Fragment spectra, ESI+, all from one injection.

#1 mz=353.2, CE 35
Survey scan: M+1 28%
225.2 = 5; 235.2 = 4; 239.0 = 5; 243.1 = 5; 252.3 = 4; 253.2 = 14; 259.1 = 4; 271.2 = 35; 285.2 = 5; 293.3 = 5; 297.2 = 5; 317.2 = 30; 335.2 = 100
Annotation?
Tentative composition C24H33O2+. The call may need more than this one scan. Retention time: 3391 s.

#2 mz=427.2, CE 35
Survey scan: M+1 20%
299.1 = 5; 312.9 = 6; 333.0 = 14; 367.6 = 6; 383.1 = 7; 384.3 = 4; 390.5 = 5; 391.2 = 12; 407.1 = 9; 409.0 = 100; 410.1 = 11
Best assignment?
Tentative composition C24H36NaO5+. The call may need more than this one scan. Retention time: 3373 s.

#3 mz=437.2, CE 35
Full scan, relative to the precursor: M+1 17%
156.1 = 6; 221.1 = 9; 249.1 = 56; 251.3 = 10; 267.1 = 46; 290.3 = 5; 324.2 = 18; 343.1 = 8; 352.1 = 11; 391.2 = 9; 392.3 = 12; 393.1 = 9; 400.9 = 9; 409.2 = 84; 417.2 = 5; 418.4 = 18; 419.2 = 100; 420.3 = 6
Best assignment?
Tentative composition C21H34NaO8+. The call may need more than this one scan. Retention time: 2943 s.

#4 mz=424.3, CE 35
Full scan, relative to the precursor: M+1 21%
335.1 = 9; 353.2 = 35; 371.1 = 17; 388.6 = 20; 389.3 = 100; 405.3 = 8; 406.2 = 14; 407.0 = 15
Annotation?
Tentative composition C24H42NO5+. The call may need more than this one scan. Retention time: 3403 s.

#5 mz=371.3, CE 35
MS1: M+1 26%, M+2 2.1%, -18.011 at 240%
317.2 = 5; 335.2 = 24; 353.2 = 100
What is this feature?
Tentative composition C24H35O3+. The call may need more than this one scan. Retention time: 3404 s.

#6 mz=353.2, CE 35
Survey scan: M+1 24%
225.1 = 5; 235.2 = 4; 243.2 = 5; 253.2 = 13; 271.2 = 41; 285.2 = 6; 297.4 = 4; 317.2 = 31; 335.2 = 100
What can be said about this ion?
Tentative composition C24H33O2+. The call may need more than this one scan. Retention time: 3393 s.

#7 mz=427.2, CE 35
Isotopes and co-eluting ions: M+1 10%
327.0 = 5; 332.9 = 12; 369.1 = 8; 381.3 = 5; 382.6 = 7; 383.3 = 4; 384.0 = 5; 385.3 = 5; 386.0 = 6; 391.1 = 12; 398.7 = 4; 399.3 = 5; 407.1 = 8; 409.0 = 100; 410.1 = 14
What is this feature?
Tentative composition C24H36NaO5+. The call may need more than this one scan. Retention time: 3385 s.

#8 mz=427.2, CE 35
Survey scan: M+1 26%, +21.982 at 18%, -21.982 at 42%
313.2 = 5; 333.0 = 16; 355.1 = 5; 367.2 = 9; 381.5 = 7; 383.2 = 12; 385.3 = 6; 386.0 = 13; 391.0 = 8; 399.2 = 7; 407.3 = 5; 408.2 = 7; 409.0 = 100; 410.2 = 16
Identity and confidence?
Tentative composition C24H36NaO5+. The call may need more than this one scan. Retention time: 3183 s.

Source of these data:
Species: Homo sapiens
Instrument: Thermo LTQ XL
Preparation in this study: Sweat pooled, frozen, lyophilized; SDS-PAGE in 2 gels (175 ug peptides or 2 ug protein), slices excised, in-gel digested, reversed-phase nanoLC-MS/MS (Easy-Spray PepMap) on LTQ XL.
Run details: treatment: exercise on treadmill; material: sweat; method: gel loaded with 175ug_Peptide; fraction: gel slice 13
Study: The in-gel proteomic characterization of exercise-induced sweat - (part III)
